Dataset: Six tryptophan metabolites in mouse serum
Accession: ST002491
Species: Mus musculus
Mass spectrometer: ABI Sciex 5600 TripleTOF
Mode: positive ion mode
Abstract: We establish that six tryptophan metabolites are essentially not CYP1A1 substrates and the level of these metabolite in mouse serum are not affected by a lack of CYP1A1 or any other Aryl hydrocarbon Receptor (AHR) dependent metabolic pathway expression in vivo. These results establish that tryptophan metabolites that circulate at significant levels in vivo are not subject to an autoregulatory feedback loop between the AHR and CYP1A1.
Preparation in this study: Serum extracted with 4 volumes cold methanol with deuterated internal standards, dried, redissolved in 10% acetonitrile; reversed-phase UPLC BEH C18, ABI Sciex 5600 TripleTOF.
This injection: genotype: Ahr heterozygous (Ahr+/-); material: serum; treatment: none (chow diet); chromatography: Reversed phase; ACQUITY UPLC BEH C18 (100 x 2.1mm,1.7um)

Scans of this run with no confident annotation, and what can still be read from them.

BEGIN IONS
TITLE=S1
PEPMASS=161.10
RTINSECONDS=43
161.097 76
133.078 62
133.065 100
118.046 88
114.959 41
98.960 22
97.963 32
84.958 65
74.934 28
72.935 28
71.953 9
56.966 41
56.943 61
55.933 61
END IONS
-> Likely inorganic or metal-containing ion. A better scan would help confirm this. Confidence 0.78.

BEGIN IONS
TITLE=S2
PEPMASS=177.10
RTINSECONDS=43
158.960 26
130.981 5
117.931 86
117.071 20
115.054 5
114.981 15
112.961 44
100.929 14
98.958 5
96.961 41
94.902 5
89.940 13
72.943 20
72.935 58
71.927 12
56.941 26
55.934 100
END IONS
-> Likely inorganic or metal-containing ion. Confidence 0.80.

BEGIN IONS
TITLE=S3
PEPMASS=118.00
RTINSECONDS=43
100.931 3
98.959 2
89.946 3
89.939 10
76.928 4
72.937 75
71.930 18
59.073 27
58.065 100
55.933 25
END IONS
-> Likely inorganic or metal-containing ion. Confidence 0.80.

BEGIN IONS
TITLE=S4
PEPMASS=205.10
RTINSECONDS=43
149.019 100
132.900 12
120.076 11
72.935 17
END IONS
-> Likely inorganic or metal-containing ion. A better scan would help confirm this. Confidence 0.78.

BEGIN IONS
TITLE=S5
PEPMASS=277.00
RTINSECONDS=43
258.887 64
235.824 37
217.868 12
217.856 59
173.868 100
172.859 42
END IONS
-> Likely inorganic or metal-containing ion. Confidence 0.80.

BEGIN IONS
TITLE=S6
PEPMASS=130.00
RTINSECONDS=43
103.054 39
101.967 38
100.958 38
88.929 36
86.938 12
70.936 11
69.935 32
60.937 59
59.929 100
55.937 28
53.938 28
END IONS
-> Likely inorganic or metal-containing ion. A better scan would help confirm this. Confidence 0.78.

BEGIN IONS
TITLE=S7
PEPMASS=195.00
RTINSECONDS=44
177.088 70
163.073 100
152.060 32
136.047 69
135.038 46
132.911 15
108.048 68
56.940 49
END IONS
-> Likely inorganic or metal-containing ion. A better scan would help confirm this. Confidence 0.78.

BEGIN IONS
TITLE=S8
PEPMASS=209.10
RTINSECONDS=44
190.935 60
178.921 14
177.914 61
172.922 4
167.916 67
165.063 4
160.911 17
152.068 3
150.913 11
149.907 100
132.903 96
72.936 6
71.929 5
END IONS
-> Likely inorganic or metal-containing ion. Confidence 0.80. The spectrum may be mixed.
